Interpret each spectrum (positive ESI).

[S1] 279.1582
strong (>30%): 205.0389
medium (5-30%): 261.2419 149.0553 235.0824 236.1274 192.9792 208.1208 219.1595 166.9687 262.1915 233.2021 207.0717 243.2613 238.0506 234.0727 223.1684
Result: Tentative composition C16H23O4+. This scan alone may not settle the call. Much of the strong signal is not assigned to this ion. Observed at 39 s.

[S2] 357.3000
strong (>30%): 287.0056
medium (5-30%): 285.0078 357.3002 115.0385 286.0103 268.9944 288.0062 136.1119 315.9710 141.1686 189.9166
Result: C21H41O4+; most likely C21H40O4 as [M+H]+. No structure assigned. Observed at 118 s.

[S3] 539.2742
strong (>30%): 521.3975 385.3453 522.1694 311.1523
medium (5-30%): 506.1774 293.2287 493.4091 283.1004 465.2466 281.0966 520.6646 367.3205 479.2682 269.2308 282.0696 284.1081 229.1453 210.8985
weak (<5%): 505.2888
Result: Tentative composition C28H44O8P+. Another ion of the same compound would help confirm this. Much of the strong signal is not assigned to this ion. Observed at 183 s.

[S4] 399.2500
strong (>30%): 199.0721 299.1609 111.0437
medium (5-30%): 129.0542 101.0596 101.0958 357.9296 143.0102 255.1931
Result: [M+H]+ of C18H39O7P; probably Tri(butoxyethyl)phosphate, CCCCOCCOP(=O)(OCCOCCCC)OCCOCCCC or a near isomer. Class: Organic phosphoric acids and derivatives. Observed at 124 s.
Chance of each structure for C18H39O7P [M+H]+: 0.44 Tri(butoxyethyl)phosphate, CCCCOCCOP(=O)(OCCOCCCC)OCCOCCCC | 0.56 not listed
Annotated peaks: 299.1609 = C12H28O6P+ | 199.0721 = C6H16O5P+ | 143.0102 = C2H8O5P+ | 129.0542 = C6H9O3+ | 111.0437 = C6H7O2+ | 101.0958 = C6H13O+ | 101.0596 = C5H9O2+

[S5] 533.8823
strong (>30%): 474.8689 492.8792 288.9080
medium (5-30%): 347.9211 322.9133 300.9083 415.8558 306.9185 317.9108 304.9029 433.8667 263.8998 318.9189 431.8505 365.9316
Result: Likely inorganic or metal-containing ion. Observed at 25 s.

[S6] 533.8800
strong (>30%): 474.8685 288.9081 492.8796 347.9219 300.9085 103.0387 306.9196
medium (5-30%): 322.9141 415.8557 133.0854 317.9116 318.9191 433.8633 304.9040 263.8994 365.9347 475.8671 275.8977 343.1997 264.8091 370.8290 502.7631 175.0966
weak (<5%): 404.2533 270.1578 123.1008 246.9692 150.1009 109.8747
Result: Likely inorganic or metal-containing ion. Observed at 157 s.

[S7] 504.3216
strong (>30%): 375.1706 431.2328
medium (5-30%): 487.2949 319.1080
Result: Tentative composition C29H47NO4P+. Observed at 185 s.
Chance of each structure for C29H43O4P [M+NH4]+: 0.29 CC(C)(C)c1cc2c(c(C(C)(C)C)c1)OP(=O)(O)Oc1c(cc(C(C)(C)C)cc1C(C)(C)C)C2 | 0.71 not listed
Annotated peaks: 487.2949 = C29H44O4P+ | 431.2328 = C25H36O4P+ | 375.1706 = C21H28O4P+ | 319.1080 = C17H20O4P+

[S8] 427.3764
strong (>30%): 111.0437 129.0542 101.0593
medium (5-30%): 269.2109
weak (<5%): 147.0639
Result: C26H51O4+; most likely C26H50O4 as [M+H]+. No structure assigned. Class: Fatty Acyls. Observed at 41 s.
Chance of each structure for C26H50O4 [M+H]+: 0.21 bis(8-methylnonyl) hexanedioate, CC(C)CCCCCCCOC(=O)CCCCC(=O)OCCCCCCCC(C)C | 0.08 didecyl hexanedioate, CCCCCCCCCCOC(=O)CCCCC(=O)OCCCCCCCCCC | 0.03 bis(5-methyl-2-propan-2-ylhexyl) hexanedioate, CC(C)CCC(COC(=O)CCCCC(=O)OCC(CCC(C)C)C(C)C)C(C)C | 0.68 not listed
Annotated peaks: 269.2109 = C16H29O3+ | 147.0639 = C6H11O4+ | 129.0542 = C6H9O3+ | 111.0437 = C6H7O2+ | 101.0593 = C5H9O2+

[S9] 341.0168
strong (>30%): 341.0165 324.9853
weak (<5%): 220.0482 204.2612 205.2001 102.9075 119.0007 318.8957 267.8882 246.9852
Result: Likely inorganic or metal-containing ion. Observed at 127 s.

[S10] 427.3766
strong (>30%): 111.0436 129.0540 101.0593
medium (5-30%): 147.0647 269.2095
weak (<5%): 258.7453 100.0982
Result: C26H51O4+; most likely C26H50O4 as [M+H]+. No structure assigned. Class: Fatty Acyls. Observed at 107 s.
Chance of each structure for C26H50O4 [M+H]+: 0.21 bis(8-methylnonyl) hexanedioate, CC(C)CCCCCCCOC(=O)CCCCC(=O)OCCCCCCCC(C)C | 0.08 didecyl hexanedioate, CCCCCCCCCCOC(=O)CCCCC(=O)OCCCCCCCCCC | 0.03 bis(5-methyl-2-propan-2-ylhexyl) hexanedioate, CC(C)CCC(COC(=O)CCCCC(=O)OCC(CCC(C)C)C(C)C)C(C)C | 0.68 not listed
Annotated peaks: 269.2095 = C16H29O3+ | 147.0647 = C6H11O4+ | 129.0540 = C6H9O3+ | 111.0436 = C6H7O2+ | 101.0593 = C5H9O2+

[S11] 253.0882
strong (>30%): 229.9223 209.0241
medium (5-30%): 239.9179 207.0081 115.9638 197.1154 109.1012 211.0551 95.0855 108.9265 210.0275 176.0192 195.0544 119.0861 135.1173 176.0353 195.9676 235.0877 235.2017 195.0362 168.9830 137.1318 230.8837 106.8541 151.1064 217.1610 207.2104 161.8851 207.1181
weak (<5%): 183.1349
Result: Fragments with one fitting formula: 109.1012 C8H13+, 95.0855 C7H11+. Observed at 52 s.

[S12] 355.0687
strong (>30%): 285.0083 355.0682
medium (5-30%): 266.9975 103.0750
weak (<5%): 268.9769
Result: Likely siloxane background ion. Observed at 81 s.

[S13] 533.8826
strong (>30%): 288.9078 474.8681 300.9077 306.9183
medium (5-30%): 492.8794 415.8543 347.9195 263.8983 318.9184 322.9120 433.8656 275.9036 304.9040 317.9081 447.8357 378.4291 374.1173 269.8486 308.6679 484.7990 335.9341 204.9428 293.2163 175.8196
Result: Likely inorganic or metal-containing ion. Observed at 93 s.

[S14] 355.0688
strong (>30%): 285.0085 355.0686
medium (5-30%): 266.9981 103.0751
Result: Likely siloxane background ion. Observed at 144 s.

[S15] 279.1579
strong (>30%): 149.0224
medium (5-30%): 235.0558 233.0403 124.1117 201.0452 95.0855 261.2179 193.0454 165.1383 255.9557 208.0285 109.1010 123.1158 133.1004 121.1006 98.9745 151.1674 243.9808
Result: C16H23O4+; most likely C16H22O4 as [M+H]+. No structure assigned. Observed at 99 s.

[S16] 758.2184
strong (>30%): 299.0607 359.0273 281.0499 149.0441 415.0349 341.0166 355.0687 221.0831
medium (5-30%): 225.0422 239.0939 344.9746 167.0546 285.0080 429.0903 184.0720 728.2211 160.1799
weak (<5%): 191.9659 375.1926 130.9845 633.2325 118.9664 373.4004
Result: Fragments with one fitting formula: 160.1799 C8H22N3+, 149.0441 C5H9O5+. Observed at 55 s.

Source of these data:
Organism or sample type: Mus musculus
MS platform: LTQ Orbitrap Velos
Run details: method: lipidomics LC-MS/MS positive mode, LTQ Orbitrap Velos; time: 4 days; treatment: mock infection (PBS); material: lung
Dataset: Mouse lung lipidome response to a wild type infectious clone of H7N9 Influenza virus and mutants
